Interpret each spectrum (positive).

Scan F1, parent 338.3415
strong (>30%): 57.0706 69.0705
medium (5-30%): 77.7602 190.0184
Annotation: Peaks explained: 69.0705 C5H9+, 57.0706 C4H9+. Best ion formula, uncertain: C22H44NO+. Estimated probability 0.72.

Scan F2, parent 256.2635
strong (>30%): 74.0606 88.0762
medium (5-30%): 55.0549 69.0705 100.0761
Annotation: Assigned ions: 88.0762 C4H10NO+, 74.0606 C3H8NO+. C16H34NO+; most likely C16H33NO as [M+H]+. No structure assigned. Estimated probability 0.75.
Structure candidates for C16H33NO [M+H]+, most likely first: 0.26 Palmitamide, CCCCCCCCCCCCCCCC(N)=O; 0.74 something else

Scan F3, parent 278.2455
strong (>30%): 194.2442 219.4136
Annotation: Composition C16H33NNaO+; not identified further. This ion alone may not settle the call. Much of the strong signal is not assigned to this ion.

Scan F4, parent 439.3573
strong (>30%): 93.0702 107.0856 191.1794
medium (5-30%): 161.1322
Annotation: Main product ions: 191.1794 C14H23+, 107.0856 C8H11+. Best ion formula, uncertain: C30H47O2+. Estimated probability 0.54.
Structure candidates for C30H48O3 [M+H-H2O]+, most likely first: 0.17 Katonic acid, CC1(C(=O)O)CCC2(C)CCC3(C)C(=CCC4C5(C)CCC(O)C(C)(C)C5CCC43C)C2C1; 0.83 something else

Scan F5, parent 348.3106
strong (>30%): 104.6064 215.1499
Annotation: Best ion formula, uncertain: C19H42NO4+. This ion alone may not settle the call. Much of the strong signal is not assigned to this ion.

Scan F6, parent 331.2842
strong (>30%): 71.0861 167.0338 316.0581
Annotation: Best ion formula, uncertain: C19H39O4+.

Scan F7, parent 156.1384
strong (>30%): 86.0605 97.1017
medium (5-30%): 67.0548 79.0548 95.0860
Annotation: Fragment formulas: 97.1017 C7H13+, 95.0860 C7H11+, 86.0605 C4H8NO+, 67.0548 C5H7+. C9H18NO+; most likely C9H17NO as [M+H]+. No structure assigned. Estimated probability 0.86.

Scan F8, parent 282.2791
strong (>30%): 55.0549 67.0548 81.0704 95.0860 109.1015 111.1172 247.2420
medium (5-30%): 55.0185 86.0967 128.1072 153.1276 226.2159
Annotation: Losses from the precursor: H2O + NH3 to 247.2420. Assigned ions: 95.0860 C7H11+, 81.0704 C6H9+, 55.0549 C4H7+. Tentatively the lipid FA 18:1 amide (C18H35NO, [M+H]+). Estimated probability 0.63.
